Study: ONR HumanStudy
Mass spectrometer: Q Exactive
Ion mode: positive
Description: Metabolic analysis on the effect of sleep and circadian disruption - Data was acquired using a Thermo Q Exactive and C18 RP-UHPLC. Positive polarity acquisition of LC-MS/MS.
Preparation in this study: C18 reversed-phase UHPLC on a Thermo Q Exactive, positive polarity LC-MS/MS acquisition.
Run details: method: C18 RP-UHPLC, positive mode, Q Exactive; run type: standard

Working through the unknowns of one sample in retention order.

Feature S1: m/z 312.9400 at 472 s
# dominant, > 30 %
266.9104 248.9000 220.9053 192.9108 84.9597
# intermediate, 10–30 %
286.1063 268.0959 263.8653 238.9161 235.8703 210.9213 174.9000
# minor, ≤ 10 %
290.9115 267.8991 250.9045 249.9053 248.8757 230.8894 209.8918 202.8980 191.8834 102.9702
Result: Likely inorganic or metal-containing ion. (p = 0.80)

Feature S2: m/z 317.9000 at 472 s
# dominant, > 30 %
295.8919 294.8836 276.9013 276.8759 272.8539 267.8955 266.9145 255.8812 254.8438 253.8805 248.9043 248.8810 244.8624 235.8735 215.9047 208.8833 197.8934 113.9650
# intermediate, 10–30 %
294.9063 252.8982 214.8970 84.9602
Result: Likely inorganic or metal-containing ion. (p = 0.80)

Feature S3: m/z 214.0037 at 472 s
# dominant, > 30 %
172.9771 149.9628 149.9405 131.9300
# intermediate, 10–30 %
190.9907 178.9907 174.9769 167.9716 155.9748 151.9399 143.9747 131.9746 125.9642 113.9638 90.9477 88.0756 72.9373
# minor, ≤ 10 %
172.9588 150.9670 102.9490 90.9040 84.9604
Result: Likely inorganic or metal-containing ion. (p = 0.80)

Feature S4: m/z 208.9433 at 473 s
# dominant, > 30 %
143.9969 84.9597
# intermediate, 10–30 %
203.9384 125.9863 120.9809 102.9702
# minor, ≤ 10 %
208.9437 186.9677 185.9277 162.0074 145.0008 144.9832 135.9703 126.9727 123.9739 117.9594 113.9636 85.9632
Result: Likely inorganic or metal-containing ion. (p = 0.80)

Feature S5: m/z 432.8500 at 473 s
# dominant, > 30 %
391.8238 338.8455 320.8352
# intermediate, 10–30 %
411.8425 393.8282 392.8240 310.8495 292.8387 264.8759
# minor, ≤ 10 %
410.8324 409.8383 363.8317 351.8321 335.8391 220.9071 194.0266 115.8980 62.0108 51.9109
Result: Likely inorganic or metal-containing ion. (p = 0.80)

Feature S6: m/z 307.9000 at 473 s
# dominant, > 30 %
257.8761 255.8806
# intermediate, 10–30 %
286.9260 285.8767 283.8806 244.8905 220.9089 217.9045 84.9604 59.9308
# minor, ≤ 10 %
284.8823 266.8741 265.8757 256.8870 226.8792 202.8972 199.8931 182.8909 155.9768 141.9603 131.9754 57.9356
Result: Likely inorganic or metal-containing ion. (p = 0.80)

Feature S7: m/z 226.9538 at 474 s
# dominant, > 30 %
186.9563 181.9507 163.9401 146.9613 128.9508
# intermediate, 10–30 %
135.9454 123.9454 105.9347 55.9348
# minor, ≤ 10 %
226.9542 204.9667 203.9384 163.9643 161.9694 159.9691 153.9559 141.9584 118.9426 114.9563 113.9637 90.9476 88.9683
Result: Likely inorganic or metal-containing ion. (p = 0.80)

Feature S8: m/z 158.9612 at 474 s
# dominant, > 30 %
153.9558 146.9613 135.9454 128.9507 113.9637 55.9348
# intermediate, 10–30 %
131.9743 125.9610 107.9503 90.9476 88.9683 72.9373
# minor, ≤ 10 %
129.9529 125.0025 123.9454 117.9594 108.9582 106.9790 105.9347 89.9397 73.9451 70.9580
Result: Likely inorganic or metal-containing ion. (p = 0.80)

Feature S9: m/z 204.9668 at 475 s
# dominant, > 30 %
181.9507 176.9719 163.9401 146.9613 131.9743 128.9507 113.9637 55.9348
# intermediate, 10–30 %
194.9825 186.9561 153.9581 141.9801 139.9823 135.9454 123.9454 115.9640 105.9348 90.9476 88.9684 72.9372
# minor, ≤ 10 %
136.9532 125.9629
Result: Likely inorganic or metal-containing ion. (p = 0.80)

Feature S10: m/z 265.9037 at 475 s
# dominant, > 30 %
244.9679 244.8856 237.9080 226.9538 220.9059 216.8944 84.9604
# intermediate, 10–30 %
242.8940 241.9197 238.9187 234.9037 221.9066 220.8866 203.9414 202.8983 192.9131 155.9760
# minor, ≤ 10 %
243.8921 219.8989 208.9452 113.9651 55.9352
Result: Likely inorganic or metal-containing ion. (p = 0.80)

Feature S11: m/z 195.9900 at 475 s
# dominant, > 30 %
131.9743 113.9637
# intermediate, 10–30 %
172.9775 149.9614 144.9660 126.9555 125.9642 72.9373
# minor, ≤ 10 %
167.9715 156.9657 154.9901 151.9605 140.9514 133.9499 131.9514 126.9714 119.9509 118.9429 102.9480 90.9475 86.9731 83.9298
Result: Likely inorganic or metal-containing ion. (p = 0.80)

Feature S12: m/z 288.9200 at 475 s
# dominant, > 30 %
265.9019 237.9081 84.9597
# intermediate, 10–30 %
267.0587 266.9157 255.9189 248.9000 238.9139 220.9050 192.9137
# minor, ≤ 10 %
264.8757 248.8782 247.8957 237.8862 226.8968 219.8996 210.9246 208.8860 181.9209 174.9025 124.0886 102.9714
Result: Likely inorganic or metal-containing ion. (p = 0.80)

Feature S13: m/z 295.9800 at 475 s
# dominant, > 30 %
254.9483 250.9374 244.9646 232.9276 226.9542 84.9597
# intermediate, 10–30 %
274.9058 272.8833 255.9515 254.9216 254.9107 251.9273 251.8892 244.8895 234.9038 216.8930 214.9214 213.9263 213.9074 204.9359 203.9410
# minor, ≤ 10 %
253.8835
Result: Likely inorganic or metal-containing ion. (p = 0.80)

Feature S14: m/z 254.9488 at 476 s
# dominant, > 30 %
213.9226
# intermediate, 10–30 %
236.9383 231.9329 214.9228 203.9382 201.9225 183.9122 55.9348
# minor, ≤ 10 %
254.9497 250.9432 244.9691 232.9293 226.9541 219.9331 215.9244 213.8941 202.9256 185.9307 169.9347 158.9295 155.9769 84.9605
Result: Likely inorganic or metal-containing ion. (p = 0.80)

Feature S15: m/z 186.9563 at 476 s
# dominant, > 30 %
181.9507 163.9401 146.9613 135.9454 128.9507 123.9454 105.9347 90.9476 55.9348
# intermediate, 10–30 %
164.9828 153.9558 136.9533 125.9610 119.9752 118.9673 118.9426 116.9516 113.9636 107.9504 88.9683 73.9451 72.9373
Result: Likely inorganic or metal-containing ion. (p = 0.80)
